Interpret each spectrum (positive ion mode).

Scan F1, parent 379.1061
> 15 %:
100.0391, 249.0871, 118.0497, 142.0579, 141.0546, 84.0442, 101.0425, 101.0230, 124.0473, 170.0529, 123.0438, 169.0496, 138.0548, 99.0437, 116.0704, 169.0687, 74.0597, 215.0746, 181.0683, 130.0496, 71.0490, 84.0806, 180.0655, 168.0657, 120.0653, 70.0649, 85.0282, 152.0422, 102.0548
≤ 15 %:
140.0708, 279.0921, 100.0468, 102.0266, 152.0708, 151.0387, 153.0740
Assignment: By mass alone: 169.0496 C8H9O4+, 168.0657 C8H10NO3+, 152.0708 C8H10NO2+, 141.0546 C7H9O3+, 140.0708 C7H10NO2+, 138.0548 C7H8NO2+, 130.0496 C5H8NO3+, 123.0438 C7H7O2+, 120.0653 C4H10NO3+, 118.0497 C4H8NO3+, 116.0704 C5H10NO2+, 102.0548 C4H8NO2+, 101.0230 C4H5O3+, 100.0391 C4H6NO2+, 99.0437 C5H7O2+, 85.0282 C4H5O2+, 84.0806 C5H10N+, 84.0442 C4H6NO+, 74.0597 C3H8NO+, 71.0490 C4H7O+, 70.0649 C4H8N+. It comes off at 67 s.

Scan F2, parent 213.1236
> 15 %:
70.0650 [C4H8N+], 213.1236 [C10H17N2O3+ precursor]
≤ 15 %:
123.0917 [C7H11N2+ (loss of C3H6O3)], 97.0760 [C5H9N2+], 169.0974 [C8H13N2O2+ (loss of C2H4O)], 116.0706 [C5H10NO2+ (loss of C5H7NO)], 167.1181 [C9H15N2O+ (loss of CH2O2)], 141.1023 [C7H13N2O+ (loss of C3H4O2)]
Assignment: Tentatively Pro-Pro, O=C(O)C1CCCN1C(=O)C1CCCN1 or a related isomer (C10H16N2O3, [M+H]+). Class: Carboxylic acids and derivatives. (p = 0.56). It comes off at 68 s.
Candidates for C10H16N2O3 [M+H]+, with the chance of each: Pro-Pro, O=C(O)C1CCCN1C(=O)C1CCCN1: 56%; other: 44%

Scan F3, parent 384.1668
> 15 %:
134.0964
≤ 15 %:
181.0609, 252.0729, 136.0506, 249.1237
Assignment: By mass alone: 134.0964 C9H12N+. It comes off at 70 s.

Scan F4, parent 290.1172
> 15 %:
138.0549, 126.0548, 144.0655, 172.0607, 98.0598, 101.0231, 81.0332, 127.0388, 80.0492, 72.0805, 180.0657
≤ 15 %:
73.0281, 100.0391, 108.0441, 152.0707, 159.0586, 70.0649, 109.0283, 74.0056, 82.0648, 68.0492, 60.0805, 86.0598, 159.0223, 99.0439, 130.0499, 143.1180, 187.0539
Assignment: Formula candidates: C11H20N3O4S+ (score 0.77, explains 100%). If right, neutral C11H19N3O4S, [M+H]+. Under C11H20N3O4S+: fragments: 187.0539 C7H11N2O2S+, 180.0657 C9H10NO3+, 172.0607 C7H10NO4+, 159.0586 C6H11N2OS+, 159.0223 C5H7N2O2S+, 152.0707 C8H10NO2+, 144.0655 C6H10NO3+, 143.1180 C7H15N2O+, 138.0549 C7H8NO2+, 130.0499 C5H8NO3+, 127.0388 C6H7O3+, 126.0548 C6H8NO2+, 109.0283 C6H5O2+, 108.0441 C6H6NO+, 101.0231 C4H5O3+, 100.0391 C4H6NO2+, 99.0439 C5H7O2+, 98.0598 C5H8NO+, 86.0598 C4H8NO+, 82.0648 C5H8N+, 81.0332 C5H5O+, 80.0492 C5H6N+, 74.0056 C2H4NS+, 73.0281 C3H5O2+, 72.0805 C4H10N+, 70.0649 C4H8N+, 68.0492 C4H6N+, 60.0805 C3H10N+. It comes off at 70 s.

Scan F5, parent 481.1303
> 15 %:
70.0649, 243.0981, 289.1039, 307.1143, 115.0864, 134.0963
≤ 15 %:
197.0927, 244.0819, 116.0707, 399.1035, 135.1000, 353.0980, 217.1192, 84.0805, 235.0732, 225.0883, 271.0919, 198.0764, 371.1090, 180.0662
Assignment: By mass alone: 134.0963 C9H12N+, 116.0707 C5H10NO2+, 115.0864 C5H11N2O+, 84.0805 C5H10N+, 70.0649 C4H8N+. It comes off at 70 s.

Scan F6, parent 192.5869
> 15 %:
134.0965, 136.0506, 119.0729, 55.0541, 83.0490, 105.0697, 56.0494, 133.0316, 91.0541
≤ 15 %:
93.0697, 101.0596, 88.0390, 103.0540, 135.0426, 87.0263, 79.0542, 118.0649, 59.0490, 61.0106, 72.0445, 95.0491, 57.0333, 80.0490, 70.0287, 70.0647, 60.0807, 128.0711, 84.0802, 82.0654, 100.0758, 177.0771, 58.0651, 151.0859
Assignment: Unknown. It comes off at 71 s.

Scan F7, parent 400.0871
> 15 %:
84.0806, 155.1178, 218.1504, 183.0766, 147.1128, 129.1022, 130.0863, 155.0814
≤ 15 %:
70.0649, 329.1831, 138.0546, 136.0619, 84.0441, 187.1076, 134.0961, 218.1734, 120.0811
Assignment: By mass alone: 155.1178 C8H15N2O+, 155.0814 C7H11N2O2+, 147.1128 C6H15N2O2+, 138.0546 C7H8NO2+, 136.0619 C5H6N5+, 134.0961 C9H12N+, 130.0863 C6H12NO2+, 129.1022 C6H13N2O+, 84.0806 C5H10N+, 84.0441 C4H6NO+, 70.0649 C4H8N+. Formula candidates: C16H23BrN3O4+ (score 0.25, explains 86%). It comes off at 71 s.

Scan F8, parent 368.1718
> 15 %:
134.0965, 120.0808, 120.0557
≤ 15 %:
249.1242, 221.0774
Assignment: By mass alone: 134.0965 C9H12N+, 120.0808 C8H10N+, 120.0557 C6H6N3+. It comes off at 72 s.

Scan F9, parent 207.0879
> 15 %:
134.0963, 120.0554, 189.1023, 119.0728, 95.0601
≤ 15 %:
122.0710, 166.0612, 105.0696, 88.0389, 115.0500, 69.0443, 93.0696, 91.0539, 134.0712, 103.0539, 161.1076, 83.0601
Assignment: By mass alone: 134.0963 C9H12N+, 134.0712 C7H8N3+, 122.0710 C6H8N3+, 120.0554 C6H6N3+, 115.0500 C4H7N2O2+, 105.0696 C8H9+, 103.0539 C8H7+, 95.0601 C5H7N2+, 91.0539 C7H7+, 88.0389 C3H6NO2+, 69.0443 C3H5N2+. It comes off at 72 s.

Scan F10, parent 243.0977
> 15 %:
84.0805 [C5H10N+], 180.1020, 56.0493 [C3H6N+], 95.0601 [C5H7N2+], 112.0755 [C6H10NO+]
≤ 15 %:
136.0868, 84.0441 [C4H6NO+], 183.0766 [C8H11N2O3+ (loss of C2H4O2)], 124.0868, 86.0961 [C5H12N+], 101.0707 [C4H9N2O+], 152.1069 [C9H14NO+ (loss of CHNO4)], 83.0601 [C4H7N2+], 70.0648 [C4H8N+], 110.0711, 101.0231 [C4H5O3+], 67.0540 [C5H7+], 98.0598 [C5H8NO+]
Assignment: Ion formula probably C10H15N2O5+. (p = 0.83). It comes off at 73 s.

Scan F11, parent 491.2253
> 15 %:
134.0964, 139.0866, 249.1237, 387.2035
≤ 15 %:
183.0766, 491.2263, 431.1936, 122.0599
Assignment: By mass alone: 139.0866 C7H11N2O+, 134.0964 C9H12N+, 122.0599 C7H8NO+. Formula candidates: C22H31N6O7+ (score 0.13, explains 100%). It comes off at 75 s.

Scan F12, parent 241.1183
> 15 %:
70.0648 [C4H8N+], 58.0649 [C3H8N+], 170.1004, 196.1157, 112.0390 [C5H6NO2+], 169.0958, 180.1132
≤ 15 %:
124.0950, 123.0911 [C7H11N2+], 182.1005, 84.0440 [C4H6NO+], 109.0758 [C6H9N2+], 150.0550 [C8H8NO2+ (loss of C3H9NO2)], 85.0282 [C4H5O2+], 71.0488 [C4H7O+], 110.0793, 97.0755 [C5H9N2+], 83.0602 [C4H7N2+], 152.1183, 84.0807 [C5H10N+], 98.0792, 136.0948, 164.0339 [C8H6NO3+ (loss of C3H11NO)], 69.0332 [C4H5O+], 166.0975, 72.0804 [C4H10N+], 99.0439 [C5H7O2+]
Assignment: Ion formula probably C11H17N2O4+. (p = 0.83). It comes off at 77 s.

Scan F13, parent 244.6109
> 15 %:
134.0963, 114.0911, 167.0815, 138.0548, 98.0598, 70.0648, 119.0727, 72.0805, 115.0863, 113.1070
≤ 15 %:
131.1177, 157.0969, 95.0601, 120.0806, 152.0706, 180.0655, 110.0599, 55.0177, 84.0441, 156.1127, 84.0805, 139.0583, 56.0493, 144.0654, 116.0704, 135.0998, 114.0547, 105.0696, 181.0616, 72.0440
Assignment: No confident match or formula. It comes off at 77 s.

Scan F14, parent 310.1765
> 15 %:
70.0648 [C4H8N+], 213.1235 [C10H17N2O3+ (loss of C5H7NO)], 98.0597 [C5H8NO+], 116.0703 [C5H10NO2+]
≤ 15 %:
126.0546 [C6H8NO2+], 134.0961 [C9H12N+]
Assignment: Likely Pro-Pro-Pro, O=C(O)C1CCCN1C(=O)C1CCCN1C(=O)C1CCCN1 or a close isomer (C15H23N3O4, [M+H]+). Class: Polypeptides. (p = 0.79). It comes off at 80 s.
Candidates for C15H23N3O4 [M+H]+, with the chance of each: Pro-Pro-Pro, O=C(O)C1CCCN1C(=O)C1CCCN1C(=O)C1CCCN1: 79%; other: 21%

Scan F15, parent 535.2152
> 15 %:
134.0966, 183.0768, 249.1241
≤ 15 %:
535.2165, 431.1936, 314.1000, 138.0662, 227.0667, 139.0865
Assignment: By mass alone: 138.0662 C6H8N3O+, 134.0966 C9H12N+. It comes off at 85 s.

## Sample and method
Species: Amycolatopsis japonicum
Instrument: Orbitrap ID-X
Preparation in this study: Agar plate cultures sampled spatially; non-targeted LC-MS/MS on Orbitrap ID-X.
Genotype: EDDS gene deletion mutant
Setting: agar plate
Data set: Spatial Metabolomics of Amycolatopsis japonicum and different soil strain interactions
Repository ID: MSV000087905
